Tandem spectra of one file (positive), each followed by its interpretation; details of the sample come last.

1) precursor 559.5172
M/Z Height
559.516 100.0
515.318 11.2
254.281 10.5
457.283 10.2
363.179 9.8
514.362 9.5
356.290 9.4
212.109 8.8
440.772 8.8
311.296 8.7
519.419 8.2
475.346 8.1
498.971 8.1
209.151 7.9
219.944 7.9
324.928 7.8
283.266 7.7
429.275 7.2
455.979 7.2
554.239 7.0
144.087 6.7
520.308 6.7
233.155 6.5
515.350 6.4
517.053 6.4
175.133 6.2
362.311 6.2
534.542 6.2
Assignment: Best ion formula, uncertain: C34H68N2NaO2+. Another ion of the same compound would help confirm this. Observed at 625 s.

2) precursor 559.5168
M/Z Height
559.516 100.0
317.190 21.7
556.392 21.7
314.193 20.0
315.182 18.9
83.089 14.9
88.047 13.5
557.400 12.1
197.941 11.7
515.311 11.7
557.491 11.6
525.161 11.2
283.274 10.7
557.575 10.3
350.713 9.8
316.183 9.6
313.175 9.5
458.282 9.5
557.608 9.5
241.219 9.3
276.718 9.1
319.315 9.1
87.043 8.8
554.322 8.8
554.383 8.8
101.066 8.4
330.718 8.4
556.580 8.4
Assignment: Ion formula C34H68N2NaO2+; adduct and structure open. Another ion of the same compound would help confirm this. Observed at 653 s.

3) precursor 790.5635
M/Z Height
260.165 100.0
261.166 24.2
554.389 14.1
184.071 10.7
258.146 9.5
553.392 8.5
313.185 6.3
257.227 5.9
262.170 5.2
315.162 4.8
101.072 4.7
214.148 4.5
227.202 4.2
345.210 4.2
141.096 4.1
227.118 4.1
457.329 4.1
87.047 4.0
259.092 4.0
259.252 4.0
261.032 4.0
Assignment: Best ion formula, uncertain: C42H81NO10P+. A better scan would help confirm this. Observed at 656 s.
Peaks:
- 227.202 C14H27O2+
- 257.227 C19H29+
- 258.146 C9H25NO5P+
- 259.092 C8H20O7P+
- 260.165 C16H22NO2+
- 457.329 C22H50O7P+

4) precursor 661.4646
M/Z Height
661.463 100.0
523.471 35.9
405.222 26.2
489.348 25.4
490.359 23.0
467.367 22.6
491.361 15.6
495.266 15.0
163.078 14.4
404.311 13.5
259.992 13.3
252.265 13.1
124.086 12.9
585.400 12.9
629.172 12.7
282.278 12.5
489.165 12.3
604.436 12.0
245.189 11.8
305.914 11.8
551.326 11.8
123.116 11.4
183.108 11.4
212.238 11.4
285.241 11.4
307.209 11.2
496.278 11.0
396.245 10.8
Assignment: Best ion formula, uncertain: C37H66NaO8+. This spectrum alone may not be enough to confirm it. Observed at 631 s.

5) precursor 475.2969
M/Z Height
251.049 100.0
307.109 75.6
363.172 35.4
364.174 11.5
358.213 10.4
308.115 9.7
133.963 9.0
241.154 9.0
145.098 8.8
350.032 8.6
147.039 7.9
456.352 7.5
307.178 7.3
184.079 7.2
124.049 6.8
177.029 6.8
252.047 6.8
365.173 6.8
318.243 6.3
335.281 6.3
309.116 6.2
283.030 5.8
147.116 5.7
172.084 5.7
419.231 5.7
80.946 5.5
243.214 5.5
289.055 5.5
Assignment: Best ion formula, uncertain: C28H44O4P+. Observed at 490 s.

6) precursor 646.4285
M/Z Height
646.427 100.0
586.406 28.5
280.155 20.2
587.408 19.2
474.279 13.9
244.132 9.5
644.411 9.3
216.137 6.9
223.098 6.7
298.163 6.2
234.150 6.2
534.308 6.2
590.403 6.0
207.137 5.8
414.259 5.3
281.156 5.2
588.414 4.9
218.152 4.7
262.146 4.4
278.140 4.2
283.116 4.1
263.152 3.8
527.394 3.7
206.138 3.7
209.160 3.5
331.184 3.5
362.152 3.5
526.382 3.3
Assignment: Best ion formula, uncertain: C35H61NNaO8+. Observed at 580 s.
Peaks:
- 206.138 C9H20NO4+
- 223.098 C12H15O4+
- 234.150 C14H20NO2+
- 278.140 C15H20NO4+
- 280.155 C15H22NO4+
- 474.279 C25H41NNaO6+ (C10H20O2 lost)
- 534.308 C27H45NNaO8+ (C8H16 lost)
- 586.406 C33H57NNaO6+ (C2H4O2 lost)
- 646.427 precursor

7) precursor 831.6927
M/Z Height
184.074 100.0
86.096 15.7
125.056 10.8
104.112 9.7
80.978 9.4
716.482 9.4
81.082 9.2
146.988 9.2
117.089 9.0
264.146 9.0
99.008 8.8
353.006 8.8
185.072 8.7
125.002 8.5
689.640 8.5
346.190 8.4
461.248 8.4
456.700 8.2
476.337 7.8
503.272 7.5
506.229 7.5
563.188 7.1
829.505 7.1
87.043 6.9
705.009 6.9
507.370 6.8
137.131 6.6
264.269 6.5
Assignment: Best ion formula, uncertain: C47H96N2O7P+. Observed at 477 s.
Peaks:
- 86.096 C5H12N+
- 87.043 C4H7O2+
- 99.008 C4H3O3+
- 125.056 C2H9N2O4+
- 184.074 C5H15NO4P+
- 264.269 C18H34N+

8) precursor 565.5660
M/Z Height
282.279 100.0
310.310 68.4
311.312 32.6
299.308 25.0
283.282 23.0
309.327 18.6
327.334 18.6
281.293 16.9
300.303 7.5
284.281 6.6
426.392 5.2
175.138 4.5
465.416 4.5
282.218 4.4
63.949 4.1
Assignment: [M+H]+ of C36H72N2O2; probably N-[2-(hexadecanoylamino)ethyl]octadecanamide, CCCCCCCCCCCCCCCCCC(=O)NCCNC(=O)CCCCCCCCCCCCCCC or a near isomer. Likely class: Fatty Acyls. Observed at 611 s.
Ranked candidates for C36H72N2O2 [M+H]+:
- N-[2-(hexadecanoylamino)ethyl]octadecanamide, CCCCCCCCCCCCCCCCCC(=O)NCCNC(=O)CCCCCCCCCCCCCCC 0.75
- none of these 0.25
Peaks:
- 281.293 C18H37N2+
- 282.279 C18H36NO+
- 299.308 C18H39N2O+
- 309.327 C20H41N2+
- 310.310 C20H40NO+

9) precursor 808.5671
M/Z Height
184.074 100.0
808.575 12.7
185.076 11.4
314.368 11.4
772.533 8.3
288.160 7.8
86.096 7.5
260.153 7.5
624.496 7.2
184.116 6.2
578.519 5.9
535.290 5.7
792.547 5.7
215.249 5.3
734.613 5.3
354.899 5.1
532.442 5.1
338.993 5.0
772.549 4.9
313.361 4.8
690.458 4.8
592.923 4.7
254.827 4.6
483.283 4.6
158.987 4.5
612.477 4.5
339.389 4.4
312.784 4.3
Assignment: Likely formula C42H82NO11P ([M+H]+, ion C42H83NO11P+). Observed at 471 s.
Ranked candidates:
- CCCCCCCCCCCCCCCC(=O)OCC(COP(=O)([O-])OCC[N+](C)(C)C)OC(=O)CCCCCCCC1OOC(CCCCCCCC)O1 as [M+H]+ 0.38
- CCCCCCCCCCCCCCCC(=O)OCC(COP(=O)(O)OCC[N+](C)(C)C)OC(=O)CCCCCCCC1OOOC1CCCCCCCC as [M]+ 0.10
- none of these 0.52
Peaks:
- 86.096 C5H12N+
- 184.074 C5H15NO4P+
- 612.477 C35H67NO5P+ (C7H16O6 lost)
- 772.549 C42H79NO9P+ (2 H2O lost)
- 808.575 precursor

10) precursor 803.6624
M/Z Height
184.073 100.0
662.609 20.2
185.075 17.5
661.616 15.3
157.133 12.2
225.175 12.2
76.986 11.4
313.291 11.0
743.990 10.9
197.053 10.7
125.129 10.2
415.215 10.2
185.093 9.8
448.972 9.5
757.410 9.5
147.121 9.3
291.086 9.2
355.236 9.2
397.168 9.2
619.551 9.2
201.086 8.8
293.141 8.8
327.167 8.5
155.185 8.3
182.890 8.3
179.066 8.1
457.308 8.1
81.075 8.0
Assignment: Best ion formula, uncertain: C45H92N2O7P+. Observed at 489 s.
Peaks:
- 76.986 CHO4+
- 157.133 C8H17N2O+
- 184.073 C5H15NO4P+
- 201.086 C8H13N2O4+
- 313.291 C23H37+
- 327.167 C12H28N2O6P+
- 662.609 C42H80NO4+ (C3H12NO3P lost)

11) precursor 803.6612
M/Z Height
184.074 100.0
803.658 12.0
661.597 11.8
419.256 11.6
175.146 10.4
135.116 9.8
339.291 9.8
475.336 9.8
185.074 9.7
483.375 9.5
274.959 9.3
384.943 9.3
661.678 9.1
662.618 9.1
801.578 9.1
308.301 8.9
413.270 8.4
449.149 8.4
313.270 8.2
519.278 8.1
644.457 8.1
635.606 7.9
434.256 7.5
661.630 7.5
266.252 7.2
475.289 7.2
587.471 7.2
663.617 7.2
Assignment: Best ion formula, uncertain: C45H92N2O7P+. Observed at 500 s.
Peaks:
- 135.116 C10H15+
- 635.606 C40H79N2O3+ (C5H13O4P lost)
- 662.618 C39H85NO4P+ (C6H7NO3 lost)
- 803.658 precursor

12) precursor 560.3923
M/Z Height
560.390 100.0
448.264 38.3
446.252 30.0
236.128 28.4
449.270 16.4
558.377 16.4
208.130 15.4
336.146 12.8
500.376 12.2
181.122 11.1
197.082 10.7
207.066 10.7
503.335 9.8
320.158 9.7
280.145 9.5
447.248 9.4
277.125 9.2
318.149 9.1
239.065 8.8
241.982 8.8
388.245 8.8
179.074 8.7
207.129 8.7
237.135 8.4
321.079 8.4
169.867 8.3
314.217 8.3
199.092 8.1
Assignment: Likely formula C31H55NO6 ([M+Na]+, ion C31H55NNaO6+). A better scan would help confirm this. Observed at 578 s.
Peaks:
- 181.122 C11H17O2+
- 197.082 C10H13O4+
- 199.092 C8H16NaO4+
- 207.066 C11H11O4+
- 208.130 C10H19NNaO2+
- 388.245 C21H35NNaO4+ (C10H20O2 lost)
- 446.252 C23H37NNaO6+ (C8H18 lost)
- 448.264 C23H39NNaO6+ (C8H16 lost)
- 500.376 C31H50NO4+ (H5NaO2 lost)
- 503.335 C28H48NaO6+ (C3H7N lost)
- 560.390 precursor

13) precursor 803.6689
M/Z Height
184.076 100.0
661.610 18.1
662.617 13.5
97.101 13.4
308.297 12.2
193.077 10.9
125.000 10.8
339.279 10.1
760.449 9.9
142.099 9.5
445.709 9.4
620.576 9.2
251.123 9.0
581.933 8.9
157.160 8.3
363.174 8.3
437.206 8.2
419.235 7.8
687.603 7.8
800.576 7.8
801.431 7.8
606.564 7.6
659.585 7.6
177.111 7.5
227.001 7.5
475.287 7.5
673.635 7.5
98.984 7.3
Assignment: Best ion formula, uncertain: C45H92N2O7P+. Observed at 497 s.
Peaks:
- 97.101 C7H13+
- 98.984 H4O4P+
- 125.000 C2H6O4P+
- 157.160 C10H21O+
- 184.076 C12H10NO+
- 308.297 C20H38NO+
- 662.617 C39H85NO4P+ (C6H7NO3 lost)

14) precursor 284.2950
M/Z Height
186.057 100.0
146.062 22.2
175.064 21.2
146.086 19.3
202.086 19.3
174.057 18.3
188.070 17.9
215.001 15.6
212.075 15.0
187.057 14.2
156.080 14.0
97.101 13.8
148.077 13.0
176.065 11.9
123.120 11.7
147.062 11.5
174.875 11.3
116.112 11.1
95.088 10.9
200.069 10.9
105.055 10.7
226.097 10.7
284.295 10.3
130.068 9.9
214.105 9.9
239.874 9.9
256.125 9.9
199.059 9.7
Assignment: Best ion formula, uncertain: C18H38NO+. Some main peaks are unassigned, so the spectrum may be mixed. Observed at 595 s.

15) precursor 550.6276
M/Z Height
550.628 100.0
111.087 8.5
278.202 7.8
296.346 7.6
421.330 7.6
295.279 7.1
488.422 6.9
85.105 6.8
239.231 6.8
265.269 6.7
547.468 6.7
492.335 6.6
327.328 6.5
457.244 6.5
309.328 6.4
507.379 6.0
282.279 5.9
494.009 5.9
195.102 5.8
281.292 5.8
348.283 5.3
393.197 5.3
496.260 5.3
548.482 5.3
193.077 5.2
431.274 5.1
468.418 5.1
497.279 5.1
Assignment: Best ion formula, uncertain: C38H80N+. Observed at 629 s.

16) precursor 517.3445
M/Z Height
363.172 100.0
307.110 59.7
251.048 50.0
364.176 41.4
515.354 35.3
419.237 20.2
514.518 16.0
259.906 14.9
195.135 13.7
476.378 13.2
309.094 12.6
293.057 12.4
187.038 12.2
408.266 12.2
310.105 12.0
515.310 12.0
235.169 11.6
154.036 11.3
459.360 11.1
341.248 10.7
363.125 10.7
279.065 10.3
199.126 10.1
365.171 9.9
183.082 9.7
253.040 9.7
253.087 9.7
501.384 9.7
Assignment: Ion formula C31H50O4P+; adduct and structure open. A better scan would help confirm this. Observed at 622 s.

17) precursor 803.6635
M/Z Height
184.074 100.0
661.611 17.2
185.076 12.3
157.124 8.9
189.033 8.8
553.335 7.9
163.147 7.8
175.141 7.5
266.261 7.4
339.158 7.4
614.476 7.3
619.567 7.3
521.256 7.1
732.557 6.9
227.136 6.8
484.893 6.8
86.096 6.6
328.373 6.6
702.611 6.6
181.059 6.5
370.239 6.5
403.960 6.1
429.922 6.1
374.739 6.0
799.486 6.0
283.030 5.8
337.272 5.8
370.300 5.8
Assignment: Best ion formula, uncertain: C45H92N2O7P+. Observed at 499 s.
Peaks:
- 86.096 C5H12N+
- 163.147 C12H19+
- 184.074 C5H15NO4P+
- 370.239 C23H32NO3+

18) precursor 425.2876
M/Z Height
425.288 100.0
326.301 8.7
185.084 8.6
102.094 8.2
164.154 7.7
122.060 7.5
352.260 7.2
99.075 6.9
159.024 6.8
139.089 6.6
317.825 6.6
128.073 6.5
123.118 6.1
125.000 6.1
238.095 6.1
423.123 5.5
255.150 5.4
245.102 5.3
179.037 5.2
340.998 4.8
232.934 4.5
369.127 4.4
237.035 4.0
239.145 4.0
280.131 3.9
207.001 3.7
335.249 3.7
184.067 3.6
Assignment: Best ion formula, uncertain: C22H42NaO6+. A better scan would help confirm this. Observed at 513 s.

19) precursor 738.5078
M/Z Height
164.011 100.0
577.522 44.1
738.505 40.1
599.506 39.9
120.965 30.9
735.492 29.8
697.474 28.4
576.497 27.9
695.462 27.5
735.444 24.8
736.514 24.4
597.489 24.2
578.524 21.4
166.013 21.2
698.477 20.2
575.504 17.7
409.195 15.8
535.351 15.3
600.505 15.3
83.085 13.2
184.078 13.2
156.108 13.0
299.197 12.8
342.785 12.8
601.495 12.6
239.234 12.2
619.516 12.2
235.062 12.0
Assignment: Best ion formula, uncertain: C39H74NNaO8P+. Likely class: Glycerophospholipids. Another ion of the same compound would help confirm this. Observed at 624 s.
Peaks:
- 83.085 C6H11+
- 409.195 C16H35NaO8P+
- 535.351 C29H53NaO5P+
- 577.522 C37H69O4+ (C2H5NNaO4P lost)
- 695.462 C37H69NaO8P+ (C2H5N lost)
- 697.474 C37H71NaO8P+ (C2H3N lost)
- 738.505 precursor

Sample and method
Study organism: Homo sapiens
MS platform: maXis
Preparation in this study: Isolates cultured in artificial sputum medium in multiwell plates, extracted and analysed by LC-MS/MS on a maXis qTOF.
Medium: artificial sputum medium
Material: culture
Study: CF Strains ASM Media
Repository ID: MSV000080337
